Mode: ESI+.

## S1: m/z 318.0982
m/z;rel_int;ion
72.081;0.184;C4H10N+
84.044;0.124;C4H6NO+
86.097;0.107;C5H12N+
121.065;0.187;C8H9O+
130.050;0.235;C5H8NO3+
148.004;0.229;C2H7NNaO3S+
156.066;0.277;C7H10NO3+
172.153;0.097;
174.020;0.262;C4H9NNaO3S+
186.040;0.182;
203.067;0.099;
203.994;1.000;C4H7NNaO5S+
272.093;0.143;C10H19NNaO4S+ loss of CH2O2
318.098;0.196;C11H21NNaO6S+ (precursor)
Tentative composition C11H21NNaO6S+. This ion alone may not settle the call. Retention time: 112 s.

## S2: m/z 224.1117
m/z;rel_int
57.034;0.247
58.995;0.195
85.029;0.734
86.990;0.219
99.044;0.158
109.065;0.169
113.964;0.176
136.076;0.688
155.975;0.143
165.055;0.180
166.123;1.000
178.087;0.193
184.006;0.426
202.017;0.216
Small ions: 166.123 C10H16NO+, 136.076 C8H10NO+, 109.065 C7H9O+, 57.034 C3H5O+. No confident formula. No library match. Retention time: 72 s.

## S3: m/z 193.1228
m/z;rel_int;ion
87.044;0.140;C4H7O2+
89.060;0.486;
93.070;0.208;C7H9+
98.060;0.167;
104.053;0.259;
133.086;0.147;
133.102;1.000;C10H13+ loss of C2H4O2
135.044;0.160;C8H7O2+ loss of C4H10
135.081;0.198;C9H11O+ loss of C3H6O
144.066;0.211;
170.914;0.461;
175.112;0.181;C12H15O+ loss of H2O
176.107;0.135;
188.925;0.469;
Likely formula C12H16O2 ([M+H]+, ion C12H17O2+). Retention time: 65 s.

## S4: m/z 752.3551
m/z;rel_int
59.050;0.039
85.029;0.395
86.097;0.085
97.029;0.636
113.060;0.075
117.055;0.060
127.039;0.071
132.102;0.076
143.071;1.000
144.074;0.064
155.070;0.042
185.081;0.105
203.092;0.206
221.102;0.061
Formula candidates: C30H58NO20+, score 0.58. Under C30H58NO20+: fragments: 221.102 C9H17O6+, 203.092 C9H15O5+, 185.081 C9H13O4+, 155.070 C8H11O3+, 143.071 C7H11O3+, 127.039 C6H7O3+, 117.055 C5H9O3+, 113.060 C6H9O2+, 97.029 C5H5O2+, 85.029 C4H5O2+. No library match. Retention time: 24 s.

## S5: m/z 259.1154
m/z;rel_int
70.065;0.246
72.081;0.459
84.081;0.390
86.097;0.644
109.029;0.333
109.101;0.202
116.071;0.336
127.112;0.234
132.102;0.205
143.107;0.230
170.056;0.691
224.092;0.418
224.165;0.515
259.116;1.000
Small ions: 170.056 C6H8N3O3+, 143.107 C8H15O2+, 127.112 C8H15O+, 116.071 C5H10NO2+, 109.101 C8H13+, 86.097 C5H12N+, 84.081 C5H10N+, 72.081 C4H10N+, 70.065 C4H8N+. No confident formula. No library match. Retention time: 64 s.

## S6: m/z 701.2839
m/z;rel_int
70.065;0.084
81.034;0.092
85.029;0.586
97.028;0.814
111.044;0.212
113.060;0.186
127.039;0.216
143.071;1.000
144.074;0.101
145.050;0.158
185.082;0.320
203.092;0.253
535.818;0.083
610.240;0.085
Small ions: 145.050 C6H9O4+, 143.071 C7H11O3+, 127.039 C6H7O3+, 113.060 C6H9O2+, 111.044 C6H7O2+, 97.028 C5H5O2+, 85.029 C4H5O2+, 81.034 C5H5O+, 70.065 C4H8N+. No confident formula. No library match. Retention time: 117 s.

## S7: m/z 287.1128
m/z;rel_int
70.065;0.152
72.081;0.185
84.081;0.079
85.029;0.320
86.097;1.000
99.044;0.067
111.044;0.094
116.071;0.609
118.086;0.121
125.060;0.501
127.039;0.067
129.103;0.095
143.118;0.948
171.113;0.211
Mass differences fit C6H10O5 to 125.060. Small ions: 171.113 C8H15N2O2+, 129.103 C6H13N2O+, 127.039 C6H7O3+, 125.060 C7H9O2+, 118.086 C5H12NO2+, 116.071 C5H10NO2+, 111.044 C6H7O2+, 99.044 C5H7O2+, 86.097 C5H12N+, 85.029 C4H5O2+, 84.081 C5H10N+, 72.081 C4H10N+, 70.065 C4H8N+. No confident formula. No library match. Retention time: 128 s.

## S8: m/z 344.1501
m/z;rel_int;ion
70.065;0.097;C4H8N+
72.081;0.088;C4H10N+
86.097;0.161;C5H12N+
116.071;0.284;C5H10NO2+
147.044;0.339;C9H7O2+
165.055;0.251;C9H9O3+
201.124;0.108;
211.076;1.000;C14H11O2+
212.079;0.164;
225.091;0.099;C15H13O2+
263.107;0.125;C18H15O2+ loss of CH7NO3
285.112;0.347;C17H17O4+ loss of C2H5NO
286.115;0.062;
344.149;0.893;C19H22NO5+ (precursor)
Tentative composition C19H22NO5+. This scan alone may not settle the call. Retention time: 124 s.

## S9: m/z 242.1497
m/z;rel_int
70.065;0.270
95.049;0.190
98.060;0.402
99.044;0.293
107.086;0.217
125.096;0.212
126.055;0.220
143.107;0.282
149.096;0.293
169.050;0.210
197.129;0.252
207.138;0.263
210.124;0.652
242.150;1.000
Mass differences fit CH4O to 210.124, CH3NO to 197.129. Formula candidates: C11H20N3O3+, score 0.63. Top candidate: [M+H]+ of C11H19N3O3. Under C11H20N3O3+: fragment formulas: 210.124 C10H16N3O2+, 197.129 C10H17N2O2+, 149.096 C10H13O+, 143.107 C8H15O2+, 126.055 C6H8NO2+, 125.096 C8H13O+, 107.086 C8H11+, 99.044 C5H7O2+, 98.060 C5H8NO+, 95.049 C6H7O+, 70.065 C4H8N+. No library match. Retention time: 99 s.

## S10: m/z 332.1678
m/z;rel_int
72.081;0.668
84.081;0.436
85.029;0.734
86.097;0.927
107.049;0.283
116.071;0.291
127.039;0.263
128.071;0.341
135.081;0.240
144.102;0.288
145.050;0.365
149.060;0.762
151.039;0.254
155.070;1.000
Small ions: 144.102 C7H14NO2+, 135.081 C9H11O+, 128.071 C6H10NO2+, 127.039 C6H7O3+, 116.071 C5H10NO2+, 107.049 C7H7O+, 86.097 C5H12N+, 85.029 C4H5O2+, 84.081 C5H10N+, 72.081 C4H10N+. Formula candidates: C13H27NNaO7+, score 0.08. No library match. Retention time: 78 s.

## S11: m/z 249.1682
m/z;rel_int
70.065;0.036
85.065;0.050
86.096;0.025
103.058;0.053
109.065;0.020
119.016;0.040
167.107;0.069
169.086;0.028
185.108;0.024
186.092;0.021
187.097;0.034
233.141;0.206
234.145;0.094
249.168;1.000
Small ions: 86.096 C5H12N+, 85.065 C5H9O+, 70.065 C4H8N+. No confident formula. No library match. Retention time: 107 s.

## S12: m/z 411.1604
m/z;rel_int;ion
116.071;0.219;C5H10NO2+
120.081;0.384;C8H10N+
150.055;0.371;C8H8NO2+
151.039;0.237;C8H7O3+
167.070;0.219;C9H11O3+
178.050;0.603;C9H8NO3+
179.034;0.879;C9H7O4+
182.045;0.571;C8H8NO4+
196.061;0.680;C9H10NO4+
238.071;0.511;
298.092;0.434;C13H16NO7+
316.103;0.677;C13H18NO8+ loss of C2H9NO3
358.113;1.000;C15H20NO9+ loss of 2 H2O + NH3
376.124;0.718;C15H22NO10+ loss of H2O + NH3
[M+NH4]+ of C15H23NO11; a weak lead is CC(=O)NC1C(O)CC(O)(C(=O)O)OC1C(OC(C)=O)C(O)COC(C)=O or something close to it. Retention time: 48 s.
Structure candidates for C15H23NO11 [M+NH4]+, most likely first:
CC(=O)NC1C(O)CC(O)(C(=O)O)OC1C(OC(C)=O)C(O)COC(C)=O: 19%
CC(=O)NC1C(O)CC(O)(C(=O)O)OC1C(O)C(COC(C)=O)OC(C)=O: 7%
CC(=O)NC(C(O)CC(=O)C(=O)O)C(O)C(OC(C)=O)C(O)COC(C)=O: 6%
none of these: 68%

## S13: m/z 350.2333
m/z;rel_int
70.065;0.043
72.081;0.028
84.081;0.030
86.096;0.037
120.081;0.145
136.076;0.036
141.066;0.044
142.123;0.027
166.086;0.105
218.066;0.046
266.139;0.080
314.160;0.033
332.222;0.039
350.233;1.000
Mass differences fit H2O to 332.222. Formula candidates: C20H32NO4+, score 0.80. Under C20H32NO4+: peaks explained: 332.222 C20H30NO3+, 266.139 C14H20NO4+, 166.086 C9H12NO2+, 142.123 C8H16NO+, 136.076 C8H10NO+, 120.081 C8H10N+, 86.096 C5H12N+, 84.081 C5H10N+, 72.081 C4H10N+, 70.065 C4H8N+. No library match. Retention time: 105 s.

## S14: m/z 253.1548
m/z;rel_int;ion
72.081;0.662;C4H10N+ from *CCCCN
73.084;0.028;
89.107;0.030;
120.081;0.015;
123.044;0.320;C7H7O2+ from *Cc1ccc(O)c(O)c1
124.048;0.022;
165.055;0.356;C9H9O3+ from *C(=O)CCc1ccc(O)c(O)c1
166.058;0.033;
194.082;0.015;
195.113;0.023;
236.128;1.000;C13H18NO3+ loss of NH3
237.132;0.144;
238.119;0.034;
253.155;0.724;C13H21N2O3+ (precursor)
Likely N-(4-aminobutyl)-3-(3,4-dihydroxyphenyl)propanimidic acid, NCCCCNC(=O)CCc1ccc(O)c(O)c1 (C13H20N2O3, [M+H]+). Class: Phenols. Retention time: 28 s.
Structure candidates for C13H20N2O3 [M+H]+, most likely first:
N-(4-aminobutyl)-3-(3,4-dihydroxyphenyl)propanimidic acid, NCCCCNC(=O)CCc1ccc(O)c(O)c1: 74%
none of these: 26%

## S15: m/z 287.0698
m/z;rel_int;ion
70.065;0.126;C4H8N+
72.081;0.369;C4H10N+
84.081;0.097;C5H10N+
86.097;0.514;C5H12N+
116.071;0.122;C5H10NO2+
126.055;0.186;C6H8NO2+
144.102;0.055;
150.055;0.068;C8H8NO2+
184.043;1.000;C8H10NO2S+
185.047;0.076;
185.165;0.357;
189.124;0.109;
213.160;0.134;
287.070;0.595;C11H15N2O5S+ (precursor)
Tentative composition C11H15N2O5S+. Retention time: 39 s.

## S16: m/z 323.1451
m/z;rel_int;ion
84.081;0.132;C5H10N+
85.029;0.268;C4H5O2+
97.028;0.140;C5H5O2+
127.039;0.194;C6H7O3+
142.948;0.480;
186.077;0.364;C8H12NO4+
197.093;0.121;C9H13N2O3+
211.108;0.292;C10H15N2O3+
215.103;0.520;C9H15N2O4+
239.103;0.149;C11H15N2O4+ loss of CH8O4
269.113;0.336;C12H17N2O5+ loss of 3 H2O
305.134;0.418;C12H21N2O7+ loss of H2O
306.119;0.215;C12H20NO8+ loss of NH3
323.145;1.000;C12H23N2O8+ (precursor)
Likely formula C12H22N2O8 ([M+H]+, ion C12H23N2O8+). Retention time: 18 s.

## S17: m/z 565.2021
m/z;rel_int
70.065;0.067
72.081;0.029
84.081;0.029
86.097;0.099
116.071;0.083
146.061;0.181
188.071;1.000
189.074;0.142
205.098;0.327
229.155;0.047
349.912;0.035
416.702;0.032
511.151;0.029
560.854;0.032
Small ions: 116.071 C5H10NO2+, 86.097 C5H12N+, 70.065 C4H8N+. No confident formula. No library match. Retention time: 65 s.

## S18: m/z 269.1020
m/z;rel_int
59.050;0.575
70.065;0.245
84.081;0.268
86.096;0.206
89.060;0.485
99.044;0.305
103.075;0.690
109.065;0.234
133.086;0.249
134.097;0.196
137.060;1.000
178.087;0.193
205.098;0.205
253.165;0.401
Mass differences fit C5H8O4 to 137.060. Small ions: 137.060 C8H9O2+, 134.097 C9H12N+, 133.086 C6H13O3+, 109.065 C7H9O+, 103.075 C5H11O2+, 99.044 C5H7O2+, 89.060 C4H9O2+, 86.096 C5H12N+, 84.081 C5H10N+, 70.065 C4H8N+, 59.050 C3H7O+. No confident formula. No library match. Retention time: 128 s.

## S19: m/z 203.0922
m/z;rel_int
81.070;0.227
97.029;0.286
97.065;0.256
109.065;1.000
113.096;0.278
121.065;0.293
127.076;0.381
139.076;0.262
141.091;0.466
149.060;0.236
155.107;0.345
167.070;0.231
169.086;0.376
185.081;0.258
Mass differences fit H2O to 185.081, 2 H2O to 167.070, 3 H2O to 149.060, CH2O2 + H2O to 139.076. Small ions: 169.086 C9H13O3+, 155.107 C9H15O2+, 141.091 C8H13O2+, 139.076 C8H11O2+, 127.076 C7H11O2+, 113.096 C7H13O+, 109.065 C7H9O+, 97.065 C6H9O+, 97.029 C5H5O2+, 81.070 C6H9+. No confident formula. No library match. Retention time: 46 s.

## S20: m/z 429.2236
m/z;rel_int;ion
70.065;0.168;C4H8N+
72.081;0.477;C4H10N+
84.081;0.051;C5H10N+
85.029;0.118;C4H5O2+
86.097;0.052;C5H12N+
116.071;0.094;C5H10NO2+
127.039;0.047;C6H7O3+
137.060;0.194;C8H9O2+
179.071;0.135;C10H11O3+
250.144;0.851;C14H20NO3+
251.147;0.143;
267.170;1.000;C14H23N2O3+
268.174;0.148;
429.223;0.273;C20H33N2O8+ (precursor)
Tentative composition C20H33N2O8+. Retention time: 34 s.

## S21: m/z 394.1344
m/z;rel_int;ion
86.097;0.291;C5H12N+
150.055;0.421;C8H8NO2+
151.039;0.279;C8H7O3+
178.050;0.554;C9H8NO3+
179.034;0.689;C9H7O4+
182.045;0.611;C8H8NO4+
196.061;0.658;C9H10NO4+
238.071;0.377;
298.092;0.252;C13H16NO7+ loss of C2H8O4
309.181;1.000;
310.185;0.325;
316.103;0.372;C13H18NO8+ loss of C2H6O3
357.202;0.261;
358.113;0.242;C15H20NO9+ loss of 2 H2O
Likely formula C15H23NO11 ([M+H]+, ion C15H24NO11+). Retention time: 57 s.
Structure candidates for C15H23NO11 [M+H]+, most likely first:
CC(=O)NC1C(O)CC(O)(C(=O)O)OC1C(OC(C)=O)C(O)COC(C)=O: 23%
CC(=O)NC1C(O)CC(O)(C(=O)O)OC1C(O)C(COC(C)=O)OC(C)=O: 6%
CC(=O)OCC(O)C(O)C1OC(O)(C(=O)O)C(C(C)=O)C(OC(C)=O)C1N: 4%
CC(=O)NC(C(O)CC(=O)C(=O)O)C(O)C(O)C(COC(C)=O)OC(C)=O: 4%
CC(=O)NC(C(O)CC(=O)C(=O)O)C(O)C(OC(C)=O)C(O)COC(C)=O: 4%
none of these: 59%

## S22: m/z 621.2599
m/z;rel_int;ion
59.050;0.073;C3H7O+
85.029;0.440;C4H5O2+
97.029;0.770;C5H5O2+
113.060;0.094;C6H9O2+
117.055;0.049;C5H9O3+
127.039;0.100;C6H7O3+
127.076;0.040;
143.071;1.000;C7H11O3+
144.074;0.098;
145.050;0.058;C6H9O4+
155.070;0.040;
173.081;0.049;C8H13O4+
185.081;0.118;C9H13O4+
203.092;0.230;C9H15O5+
Tentative composition C24H45O18+. Class: Organooxygen compounds. Retention time: 25 s.

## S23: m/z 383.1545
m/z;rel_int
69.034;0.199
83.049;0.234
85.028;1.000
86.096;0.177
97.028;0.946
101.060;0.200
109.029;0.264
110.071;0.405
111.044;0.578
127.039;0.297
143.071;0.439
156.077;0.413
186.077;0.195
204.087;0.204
Small ions: 156.077 C6H10N3O2+, 143.071 C7H11O3+, 127.039 C6H7O3+, 111.044 C6H7O2+, 110.071 C5H8N3+, 109.029 C6H5O2+, 101.060 C5H9O2+, 97.028 C5H5O2+, 86.096 C5H12N+, 85.028 C4H5O2+, 83.049 C5H7O+, 69.034 C4H5O+. No confident formula. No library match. Retention time: 20 s.

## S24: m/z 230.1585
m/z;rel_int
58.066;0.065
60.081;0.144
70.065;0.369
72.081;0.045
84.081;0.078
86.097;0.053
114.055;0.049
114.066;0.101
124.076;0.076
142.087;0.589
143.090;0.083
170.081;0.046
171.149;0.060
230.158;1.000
Tentatively Tmap, CC(C(=O)N1CCCC1C(=O)[O-])[N+](C)(C)C (C11H21N2O3, [M]+). Class: Carboxylic acids and derivatives. The selected precursor is its M+1 isotope peak. Retention time: 26 s.

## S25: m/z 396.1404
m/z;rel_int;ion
70.029;0.333;C3H4NO+
70.065;0.170;C4H8N+
86.097;0.172;C5H12N+
88.039;0.303;C3H6NO2+
116.071;0.241;C5H10NO2+
120.081;1.000;C8H10N+
121.084;0.183;
136.076;0.316;C8H10NO+
166.087;0.677;C9H12NO2+
185.056;0.442;C7H9N2O4+
203.067;0.174;C7H11N2O5+
231.061;0.342;C8H11N2O6+
235.108;0.181;C12H15N2O3+
281.113;0.249;C13H17N2O5+
[M+H]+ of C17H21N3O8; a weak lead is Asp-Asp-Phe, NC(CC(=O)O)C(=O)NC(CC(=O)O)C(=O)NC(Cc1ccccc1)C(=O)O or something close to it. Retention time: 96 s.
Structure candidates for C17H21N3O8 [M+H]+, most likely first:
NC(CC(=O)NC(CC(=O)O)C(=O)NC(Cc1ccccc1)C(=O)O)C(=O)O: 20%
Asp-Asp-Phe, NC(CC(=O)O)C(=O)NC(CC(=O)O)C(=O)NC(Cc1ccccc1)C(=O)O: 16%
none of these: 64%

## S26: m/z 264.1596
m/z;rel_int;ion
70.065;0.299;C4H8N+
84.081;0.069;C5H10N+
85.029;0.049;C4H5O2+
86.097;0.092;C5H12N+
99.044;0.050;C5H7O2+
120.081;0.313;C8H10N+
122.071;0.055;
137.097;0.051;C9H13O+
165.091;0.108;C10H13O2+ loss of C5H9NO
183.102;0.134;C10H15O3+ loss of C5H7N
201.113;0.116;
229.107;0.049;
249.136;0.122;C14H19NO3+•
264.160;1.000;C15H22NO3+ (precursor)
Tentative composition C15H22NO3+. Retention time: 91 s.

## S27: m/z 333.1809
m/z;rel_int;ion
84.081;0.011;
86.097;0.022;
130.087;0.010;
144.081;1.000;C10H10N+
145.084;0.117;
149.060;0.012;
160.076;0.012;
161.107;0.190;C10H13N2+
162.111;0.029;
Tentative composition C18H25N2O4+. Retention time: 89 s.

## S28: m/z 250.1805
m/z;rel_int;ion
58.066;1.000;C3H8N+
93.070;0.043;C7H9+
107.086;0.038;
125.096;0.056;C8H13O+
135.081;0.083;C9H11O+
137.060;0.043;C8H9O2+
153.091;0.154;C9H13O2+ loss of C6H11N
161.060;0.042;
163.075;0.055;C10H11O2+ loss of C5H13N
171.102;0.068;
181.086;0.067;
191.071;0.041;
217.107;0.059;
250.180;0.166;C15H24NO2+ (precursor)
Likely formula C15H23NO2 ([M+H]+, ion C15H24NO2+). Retention time: 127 s.
Structure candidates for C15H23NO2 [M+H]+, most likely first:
N,O-Desmethyltramadol, CN(C)CC1CCCCC1(O)c1cccc(O)c1: 44%
COc1cccc(C2(O)CCCC2CN(C)C)c1: 4%
none of these: 52%

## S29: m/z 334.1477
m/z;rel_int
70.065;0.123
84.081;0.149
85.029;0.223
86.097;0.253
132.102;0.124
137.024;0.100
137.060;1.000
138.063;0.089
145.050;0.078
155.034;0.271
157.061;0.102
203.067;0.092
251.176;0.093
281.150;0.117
Small ions: 157.061 C6H9N2O3+, 137.060 C8H9O2+, 132.102 C6H14NO2+, 86.097 C5H12N+, 85.029 C4H5O2+, 84.081 C5H10N+, 70.065 C4H8N+. No confident formula. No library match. Retention time: 43 s.

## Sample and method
Source: Homo sapiens
Instrument: Q Exactive
Study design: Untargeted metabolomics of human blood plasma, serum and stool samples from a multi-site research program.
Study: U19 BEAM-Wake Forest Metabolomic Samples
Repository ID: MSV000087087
